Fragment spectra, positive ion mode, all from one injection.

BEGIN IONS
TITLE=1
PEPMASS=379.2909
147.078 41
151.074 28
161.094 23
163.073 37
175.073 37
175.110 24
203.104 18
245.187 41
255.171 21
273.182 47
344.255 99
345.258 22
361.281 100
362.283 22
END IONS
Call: Mass differences fit H2O to 361.281, H2O + NH3 to 344.255. Observed at 288 s.

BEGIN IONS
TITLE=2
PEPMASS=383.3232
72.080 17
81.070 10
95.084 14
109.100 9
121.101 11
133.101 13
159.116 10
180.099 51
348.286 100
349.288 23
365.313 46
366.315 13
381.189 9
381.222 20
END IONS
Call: Best ion formula, uncertain: C22H43N2O3+. This scan alone may not settle the call. Observed at 293 s.

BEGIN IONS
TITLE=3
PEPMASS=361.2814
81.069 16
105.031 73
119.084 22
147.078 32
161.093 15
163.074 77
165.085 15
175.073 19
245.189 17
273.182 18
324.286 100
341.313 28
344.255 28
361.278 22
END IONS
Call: Best ion formula, uncertain: C22H37N2O2+. This scan alone may not settle the call. Much of the strong signal is not assigned to this ion. Observed at 293 s.

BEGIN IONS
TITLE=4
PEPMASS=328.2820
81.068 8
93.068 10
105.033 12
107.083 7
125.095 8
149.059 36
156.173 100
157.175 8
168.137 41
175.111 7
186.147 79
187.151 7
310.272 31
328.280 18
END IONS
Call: Mass differences fit H2O to 310.272. Observed at 294 s.

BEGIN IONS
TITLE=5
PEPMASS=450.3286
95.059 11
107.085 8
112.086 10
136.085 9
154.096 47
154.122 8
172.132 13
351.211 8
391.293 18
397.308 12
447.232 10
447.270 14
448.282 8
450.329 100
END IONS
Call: Unassigned. Observed at 296 s.

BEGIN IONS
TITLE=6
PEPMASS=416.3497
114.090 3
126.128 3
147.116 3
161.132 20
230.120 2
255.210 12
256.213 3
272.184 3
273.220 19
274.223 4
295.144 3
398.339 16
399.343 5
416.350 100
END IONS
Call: Mass differences fit H2O to 398.339. By mass alone: 126.128 C8H16N+. Candidate ion formulas, none certain: C22H46N3O4+ (60% of fragment height). Observed at 299 s.

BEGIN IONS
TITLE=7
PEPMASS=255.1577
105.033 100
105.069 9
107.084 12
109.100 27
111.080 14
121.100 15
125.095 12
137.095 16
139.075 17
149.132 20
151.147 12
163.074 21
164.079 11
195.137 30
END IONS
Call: Likely formula C14H22O4 ([M+H]+, ion C14H23O4+). This scan alone may not settle the call. Estimated probability 0.79. Observed at 301 s.
Peak assignments: 149.132 C11H17+; 139.075 C8H11O2+; 137.095 C9H13O+; 111.080 C7H11O+; 105.069 C8H9+; 105.033 C7H5O+

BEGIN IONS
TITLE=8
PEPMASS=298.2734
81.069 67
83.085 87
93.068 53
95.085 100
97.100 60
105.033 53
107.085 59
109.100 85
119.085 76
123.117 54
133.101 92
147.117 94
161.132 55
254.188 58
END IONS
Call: Best ion formula, uncertain: C18H36NO2+. Estimated probability 0.77. Observed at 302 s.
Peak assignments: 161.132 C12H17+; 147.117 C11H15+; 133.101 C10H13+; 123.117 C9H15+; 119.085 C9H11+; 107.085 C8H11+; 95.085 C7H11+; 83.085 C6H11+; 81.069 C6H9+

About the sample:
Source: Homo sapiens
Instrument: impact
Extract: methanol-water (1:1)
Clinical group: type 1 diabetes
Material: feces
Method: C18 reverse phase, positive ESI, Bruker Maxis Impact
Study: SEED Grants - - Fecal
Tags: GNPS, SEED Grants, Metabolomics, Fecal
